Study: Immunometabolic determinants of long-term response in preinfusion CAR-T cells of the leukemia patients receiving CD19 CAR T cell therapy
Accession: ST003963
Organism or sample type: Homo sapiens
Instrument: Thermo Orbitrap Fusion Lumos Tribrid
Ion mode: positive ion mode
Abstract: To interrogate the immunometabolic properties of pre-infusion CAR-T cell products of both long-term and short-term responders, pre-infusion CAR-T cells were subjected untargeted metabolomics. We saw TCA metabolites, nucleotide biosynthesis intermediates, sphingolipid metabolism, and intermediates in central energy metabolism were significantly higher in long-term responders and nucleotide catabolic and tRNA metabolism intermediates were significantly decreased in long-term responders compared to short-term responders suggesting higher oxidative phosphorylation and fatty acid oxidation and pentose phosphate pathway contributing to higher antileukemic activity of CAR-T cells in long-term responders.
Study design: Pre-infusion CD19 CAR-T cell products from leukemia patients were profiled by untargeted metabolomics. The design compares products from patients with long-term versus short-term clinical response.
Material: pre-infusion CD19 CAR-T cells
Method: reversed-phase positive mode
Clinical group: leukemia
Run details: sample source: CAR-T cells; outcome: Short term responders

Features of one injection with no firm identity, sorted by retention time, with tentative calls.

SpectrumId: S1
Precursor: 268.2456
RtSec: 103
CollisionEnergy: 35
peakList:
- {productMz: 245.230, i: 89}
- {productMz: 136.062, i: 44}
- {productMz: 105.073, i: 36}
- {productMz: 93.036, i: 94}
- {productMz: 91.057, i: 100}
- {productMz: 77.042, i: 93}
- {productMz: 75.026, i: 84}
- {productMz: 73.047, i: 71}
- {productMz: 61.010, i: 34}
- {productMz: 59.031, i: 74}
No formula scored well. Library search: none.

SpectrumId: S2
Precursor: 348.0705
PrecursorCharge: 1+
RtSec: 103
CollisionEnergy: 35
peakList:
- {productMz: 348.071, i: 7, annotation: "C10H15N5O7P+ precursor"}
- {productMz: 136.062, i: 100, annotation: "C5H6N5+"}
- {productMz: 97.028, i: 5, annotation: "C5H5O2+"}
Likely adenosine 5'-monophosphate, Nc1ncnc2c1ncn2C1OC(COP(=O)(O)O)C(O)C1O or a close isomer (C10H14N5O7P, [M+H]+).
Ranked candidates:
adenosine 5'-monophosphate, Nc1ncnc2c1ncn2C1OC(COP(=O)(O)O)C(O)C1O as [M+H]+, p=0.38
2'-Adenylic acid, Nc1ncnc2c1ncn2C1OC(CO)C(O)C1OP(=O)(O)O as [M+H]+, p=0.07
3'-AMP, Nc1ncnc2c1ncn2C1OC(CO)C(OP(=O)(O)O)C1O as [M+H]+, p=0.04
Nc1ncnc2c1ncn2C1OC(CO)C(O[P+](O)(O)O)C1O as [M]+, p=0.03
not listed, p=0.48

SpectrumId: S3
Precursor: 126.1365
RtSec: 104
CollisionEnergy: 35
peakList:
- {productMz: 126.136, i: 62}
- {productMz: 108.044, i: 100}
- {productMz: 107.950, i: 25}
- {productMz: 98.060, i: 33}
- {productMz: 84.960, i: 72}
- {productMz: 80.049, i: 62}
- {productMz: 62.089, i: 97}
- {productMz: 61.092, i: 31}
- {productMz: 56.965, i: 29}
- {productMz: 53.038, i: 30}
No formula scored well. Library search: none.

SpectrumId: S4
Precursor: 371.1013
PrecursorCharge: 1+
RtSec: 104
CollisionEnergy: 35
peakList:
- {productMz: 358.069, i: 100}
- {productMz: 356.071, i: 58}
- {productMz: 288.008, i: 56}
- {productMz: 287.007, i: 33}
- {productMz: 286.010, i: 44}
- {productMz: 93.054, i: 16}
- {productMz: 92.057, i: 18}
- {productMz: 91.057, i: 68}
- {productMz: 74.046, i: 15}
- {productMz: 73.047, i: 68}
Reads as metal adduct ion.

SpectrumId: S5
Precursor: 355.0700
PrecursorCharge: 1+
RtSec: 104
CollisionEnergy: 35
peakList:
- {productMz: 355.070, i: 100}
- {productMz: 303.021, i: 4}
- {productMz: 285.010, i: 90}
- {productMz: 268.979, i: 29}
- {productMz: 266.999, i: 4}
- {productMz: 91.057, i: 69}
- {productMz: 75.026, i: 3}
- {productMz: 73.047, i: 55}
Reads as siloxane background ion.

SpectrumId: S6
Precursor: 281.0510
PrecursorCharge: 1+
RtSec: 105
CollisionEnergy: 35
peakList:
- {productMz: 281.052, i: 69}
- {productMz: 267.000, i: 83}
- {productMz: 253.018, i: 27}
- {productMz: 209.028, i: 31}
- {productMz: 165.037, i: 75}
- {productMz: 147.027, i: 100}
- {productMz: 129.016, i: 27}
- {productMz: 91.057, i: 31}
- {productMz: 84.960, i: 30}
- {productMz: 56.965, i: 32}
Reads as siloxane background ion.

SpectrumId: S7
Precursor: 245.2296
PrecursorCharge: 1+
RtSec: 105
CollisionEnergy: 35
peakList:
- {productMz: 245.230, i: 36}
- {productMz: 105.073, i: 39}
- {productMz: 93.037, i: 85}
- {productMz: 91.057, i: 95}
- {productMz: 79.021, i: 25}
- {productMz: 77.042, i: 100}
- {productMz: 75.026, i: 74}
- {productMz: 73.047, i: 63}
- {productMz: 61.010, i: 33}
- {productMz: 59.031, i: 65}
No formula scored well. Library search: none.

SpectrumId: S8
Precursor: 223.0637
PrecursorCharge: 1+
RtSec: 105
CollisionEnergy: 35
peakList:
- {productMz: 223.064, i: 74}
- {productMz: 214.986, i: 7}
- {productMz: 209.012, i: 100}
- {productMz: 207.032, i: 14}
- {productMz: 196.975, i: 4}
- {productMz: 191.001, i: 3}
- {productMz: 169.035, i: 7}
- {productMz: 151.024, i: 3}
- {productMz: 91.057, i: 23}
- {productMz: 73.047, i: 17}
Reads as metal adduct ion.

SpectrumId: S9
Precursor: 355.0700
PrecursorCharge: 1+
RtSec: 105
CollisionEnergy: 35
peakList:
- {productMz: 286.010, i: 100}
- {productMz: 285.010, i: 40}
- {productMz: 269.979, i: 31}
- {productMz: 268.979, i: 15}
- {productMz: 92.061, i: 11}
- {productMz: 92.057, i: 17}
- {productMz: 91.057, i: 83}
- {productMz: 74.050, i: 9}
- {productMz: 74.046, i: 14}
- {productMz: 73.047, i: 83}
Reads as siloxane background ion. This scan alone may not settle the call.

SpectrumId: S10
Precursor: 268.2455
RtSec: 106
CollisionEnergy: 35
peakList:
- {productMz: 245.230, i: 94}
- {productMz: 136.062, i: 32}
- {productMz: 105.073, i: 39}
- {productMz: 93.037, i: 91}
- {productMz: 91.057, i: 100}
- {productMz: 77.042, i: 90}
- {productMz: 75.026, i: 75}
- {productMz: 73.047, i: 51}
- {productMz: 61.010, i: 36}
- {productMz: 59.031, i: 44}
No formula scored well. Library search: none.

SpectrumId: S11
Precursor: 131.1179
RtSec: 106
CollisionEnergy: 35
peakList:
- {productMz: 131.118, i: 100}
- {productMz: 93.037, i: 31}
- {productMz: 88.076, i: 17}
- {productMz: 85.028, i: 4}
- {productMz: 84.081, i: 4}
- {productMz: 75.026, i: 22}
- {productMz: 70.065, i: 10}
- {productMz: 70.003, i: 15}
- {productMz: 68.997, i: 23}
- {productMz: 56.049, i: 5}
Ion formula C6H15N2O+; adduct and structure open. May be an in-source fragment. The spectrum may be mixed.

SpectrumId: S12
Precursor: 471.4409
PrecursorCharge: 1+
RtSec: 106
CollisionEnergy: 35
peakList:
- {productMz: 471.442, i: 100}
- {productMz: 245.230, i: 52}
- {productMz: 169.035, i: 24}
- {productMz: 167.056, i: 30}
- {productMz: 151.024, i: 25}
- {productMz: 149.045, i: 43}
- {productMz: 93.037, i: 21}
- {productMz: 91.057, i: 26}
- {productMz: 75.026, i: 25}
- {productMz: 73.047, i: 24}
No formula scored well. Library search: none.

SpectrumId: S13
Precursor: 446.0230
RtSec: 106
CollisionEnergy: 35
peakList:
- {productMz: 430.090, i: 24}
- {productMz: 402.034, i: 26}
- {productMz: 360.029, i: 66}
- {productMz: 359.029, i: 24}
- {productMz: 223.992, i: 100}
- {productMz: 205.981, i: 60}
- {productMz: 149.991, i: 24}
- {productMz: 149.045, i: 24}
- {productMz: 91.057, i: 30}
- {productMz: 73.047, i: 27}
Mass differences fit CO2 to 402.034. No formula scored well. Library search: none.

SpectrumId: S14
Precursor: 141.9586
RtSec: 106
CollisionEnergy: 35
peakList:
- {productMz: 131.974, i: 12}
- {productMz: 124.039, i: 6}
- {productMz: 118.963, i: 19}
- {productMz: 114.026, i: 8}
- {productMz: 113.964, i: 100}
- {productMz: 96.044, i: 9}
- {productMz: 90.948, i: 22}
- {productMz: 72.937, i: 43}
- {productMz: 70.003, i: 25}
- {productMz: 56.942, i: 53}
Probably not a sample metabolite as such: iron adduct ion, FeC3H4NO2+.

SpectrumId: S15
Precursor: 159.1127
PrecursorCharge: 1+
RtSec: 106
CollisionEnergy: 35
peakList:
- {productMz: 159.113, i: 29, annotation: "C7H15N2O2+ precursor"}
- {productMz: 135.945, i: 7}
- {productMz: 131.118, i: 100, annotation: "C6H15N2O+ (CO lost)"}
- {productMz: 114.971, i: 13}
- {productMz: 113.107, i: 6, annotation: "C6H13N2+ (CH2O2 lost)"}
- {productMz: 90.948, i: 6}
- {productMz: 88.076, i: 14, annotation: "C4H10NO+ (C3H5NO lost)"}
- {productMz: 72.937, i: 10}
- {productMz: 70.065, i: 11, annotation: "C4H8N+ (C3H7NO2 lost)"}
- {productMz: 55.934, i: 15}
[M+H]+ of C7H14N2O2; a weak lead is 4-(2-hydroxyethyl)piperazine-1-carbaldehyde, O=CN1CCN(CCO)CC1 or something close to it. The spectrum may be mixed.
Ranked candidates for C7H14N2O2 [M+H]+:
4-(2-hydroxyethyl)piperazine-1-carbaldehyde, O=CN1CCN(CCO)CC1, p=0.42
2-(2-hydroxyethyl)piperazine-1-carbaldehyde, O=CN1CCNCC1CCO, p=0.03
not listed, p=0.55
